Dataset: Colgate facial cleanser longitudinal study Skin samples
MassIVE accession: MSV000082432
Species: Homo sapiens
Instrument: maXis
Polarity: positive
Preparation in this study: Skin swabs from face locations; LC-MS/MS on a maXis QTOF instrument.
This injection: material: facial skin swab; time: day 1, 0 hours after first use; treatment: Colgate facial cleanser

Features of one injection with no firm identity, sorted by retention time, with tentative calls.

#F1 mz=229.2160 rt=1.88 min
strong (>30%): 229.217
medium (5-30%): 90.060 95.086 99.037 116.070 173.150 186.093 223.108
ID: Ion C14H29O2+, likely [M+H]+ of C14H28O2; structure open.

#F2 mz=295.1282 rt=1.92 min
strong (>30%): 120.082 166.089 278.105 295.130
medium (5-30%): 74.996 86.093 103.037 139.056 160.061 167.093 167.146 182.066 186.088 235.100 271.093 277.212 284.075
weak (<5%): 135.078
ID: Ion formula C14H19N2O5+; adduct and structure open.

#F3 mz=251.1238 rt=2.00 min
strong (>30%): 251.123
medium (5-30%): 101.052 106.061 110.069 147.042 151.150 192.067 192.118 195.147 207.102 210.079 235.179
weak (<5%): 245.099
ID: Ion formula probably C12H20NaO4+. A better scan would help confirm this.

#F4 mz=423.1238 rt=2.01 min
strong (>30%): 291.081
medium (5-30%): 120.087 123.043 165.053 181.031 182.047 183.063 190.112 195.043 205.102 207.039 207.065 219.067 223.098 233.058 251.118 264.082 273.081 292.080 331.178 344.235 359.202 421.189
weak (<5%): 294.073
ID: Neutral losses: C5H8O4 to 291.081. Ion formula C20H23O10+; adduct and structure open. A better scan would help confirm this. Some main peaks are unassigned, so the spectrum may be mixed.

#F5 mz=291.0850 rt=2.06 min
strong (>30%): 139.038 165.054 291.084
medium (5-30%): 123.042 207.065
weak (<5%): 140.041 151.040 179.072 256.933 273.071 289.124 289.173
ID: Ion C15H15O6+, likely [M+H]+ of C15H14O6; structure open. A better scan would help confirm this. (p = 0.81).
Possible structures for C15H14O6 [M+H]+ (probability): epicatechin, Oc1cc(O)c2c(c1)OC(c1ccc(O)c(O)c1)C(O)C2 (0.31); O=C1C=CC(C2Oc3cc(O)cc(O)c3CC2O)CC1=O (0.05); Robinetinidol, Oc1ccc2c(c1)OC(c1cc(O)c(O)c(O)c1)C(O)C2 (0.04); 2-(2,3-dihydroxyphenyl)-3,4-dihydro-2H-chromene-3,5,7-triol, Oc1cc(O)c2c(c1)OC(c1cccc(O)c1O)C(O)C2 (0.03); not listed (0.57)

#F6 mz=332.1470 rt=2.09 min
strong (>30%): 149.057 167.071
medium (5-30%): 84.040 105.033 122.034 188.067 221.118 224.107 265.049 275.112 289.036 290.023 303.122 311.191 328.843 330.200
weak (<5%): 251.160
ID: Ion formula probably C18H22NO5+. A better scan would help confirm this. Some main peaks are unassigned, so the spectrum may be mixed.

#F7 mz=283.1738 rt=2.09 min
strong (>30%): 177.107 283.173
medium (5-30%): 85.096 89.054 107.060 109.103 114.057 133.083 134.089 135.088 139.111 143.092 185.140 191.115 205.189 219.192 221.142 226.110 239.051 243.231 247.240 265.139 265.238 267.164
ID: Ion formula C12H27O7+; adduct and structure open. A better scan would help confirm this.

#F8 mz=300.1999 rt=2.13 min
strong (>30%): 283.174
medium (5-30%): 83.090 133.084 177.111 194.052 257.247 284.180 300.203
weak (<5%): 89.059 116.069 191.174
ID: Neutral losses: NH3 to 283.174. Ion formula probably C12H30NO7+. Another ion of the same compound would help confirm this. (p = 0.51)

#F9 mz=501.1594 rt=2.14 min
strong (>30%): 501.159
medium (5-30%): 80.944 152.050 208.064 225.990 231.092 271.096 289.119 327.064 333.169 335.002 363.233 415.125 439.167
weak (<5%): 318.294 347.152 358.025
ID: Ion formula probably C20H30NaO13+. A better scan would help confirm this.

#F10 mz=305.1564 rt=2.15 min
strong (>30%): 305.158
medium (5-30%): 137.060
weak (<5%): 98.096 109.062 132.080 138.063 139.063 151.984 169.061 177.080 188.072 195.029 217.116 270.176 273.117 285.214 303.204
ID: Ion formula C12H26NaO7+; adduct and structure open. Another ion of the same compound would help confirm this.

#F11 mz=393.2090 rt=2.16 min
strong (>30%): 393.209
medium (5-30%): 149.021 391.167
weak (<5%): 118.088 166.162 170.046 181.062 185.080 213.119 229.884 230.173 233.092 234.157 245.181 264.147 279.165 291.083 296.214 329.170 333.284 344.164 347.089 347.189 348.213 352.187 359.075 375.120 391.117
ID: Ion formula probably C16H34NaO9+. Another ion of the same compound would help confirm this.

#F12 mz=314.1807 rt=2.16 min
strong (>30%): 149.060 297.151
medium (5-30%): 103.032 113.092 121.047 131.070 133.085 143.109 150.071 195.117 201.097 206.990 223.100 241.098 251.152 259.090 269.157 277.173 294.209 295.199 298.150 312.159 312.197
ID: Ion formula C12H28NO8+; adduct and structure open. A better scan would help confirm this.

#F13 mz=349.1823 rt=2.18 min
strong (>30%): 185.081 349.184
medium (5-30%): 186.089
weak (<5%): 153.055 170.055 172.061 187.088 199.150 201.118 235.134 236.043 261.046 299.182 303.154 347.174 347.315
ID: [M+Na]+ of C14H30O8; best candidate, uncertain: heptaethylene glycol, OCCOCCOCCOCCOCCOCCOCCO. Another ion of the same compound would help confirm this. (p = 0.57)

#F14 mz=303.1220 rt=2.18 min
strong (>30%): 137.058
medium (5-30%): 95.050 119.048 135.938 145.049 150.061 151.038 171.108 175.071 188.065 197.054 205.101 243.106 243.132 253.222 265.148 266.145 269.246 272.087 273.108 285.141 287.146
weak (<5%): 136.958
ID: Ion C17H19O5+, likely [M+H]+ of C17H18O5; structure open. (p = 0.72)

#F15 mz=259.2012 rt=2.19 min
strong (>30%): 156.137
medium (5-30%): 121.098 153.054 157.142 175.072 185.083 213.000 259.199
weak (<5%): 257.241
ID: Ion C13H27N2O3+, likely [M+H]+ of C13H26N2O3; structure open. A better scan would help confirm this. (p = 0.75)

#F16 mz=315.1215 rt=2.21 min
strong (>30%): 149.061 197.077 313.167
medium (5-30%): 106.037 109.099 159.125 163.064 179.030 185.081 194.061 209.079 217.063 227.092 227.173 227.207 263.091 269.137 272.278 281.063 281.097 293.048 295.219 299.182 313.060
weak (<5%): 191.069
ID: Ion formula probably C18H19O5+. A better scan would help confirm this. Some main peaks are unassigned, so the spectrum may be mixed.

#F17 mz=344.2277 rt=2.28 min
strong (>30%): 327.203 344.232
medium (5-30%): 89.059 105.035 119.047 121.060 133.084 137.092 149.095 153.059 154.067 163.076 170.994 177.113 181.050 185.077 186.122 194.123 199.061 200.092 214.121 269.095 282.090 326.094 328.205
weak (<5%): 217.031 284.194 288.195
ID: Neutral losses: NH3 to 327.203. [M+NH4]+ of C14H30O8; best candidate, uncertain: heptaethylene glycol, OCCOCCOCCOCCOCCOCCOCCO. A better scan would help confirm this. (p = 0.56).
Possible structures for C14H30O8 [M+NH4]+ (probability): heptaethylene glycol, OCCOCCOCCOCCOCCOCCOCCO (0.56); not listed (0.44)

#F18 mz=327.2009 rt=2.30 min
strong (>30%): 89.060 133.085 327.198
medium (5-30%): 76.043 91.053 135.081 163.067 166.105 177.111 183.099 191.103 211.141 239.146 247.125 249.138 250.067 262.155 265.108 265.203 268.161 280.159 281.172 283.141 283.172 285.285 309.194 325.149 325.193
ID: Small ions: 135.081 C9H11O+, 89.060 C4H9O2+. Candidate ion formulas, none certain: C14H31O8+ (31% of fragment height). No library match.

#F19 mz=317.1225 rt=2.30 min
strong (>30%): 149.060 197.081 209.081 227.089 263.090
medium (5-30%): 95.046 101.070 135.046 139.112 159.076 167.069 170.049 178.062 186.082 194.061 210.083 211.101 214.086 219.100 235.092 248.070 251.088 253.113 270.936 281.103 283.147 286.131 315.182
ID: Neutral losses: 2 H2O to 281.103, 3 H2O to 263.090. Ion formula C14H21O8+; adduct and structure open. A better scan would help confirm this.
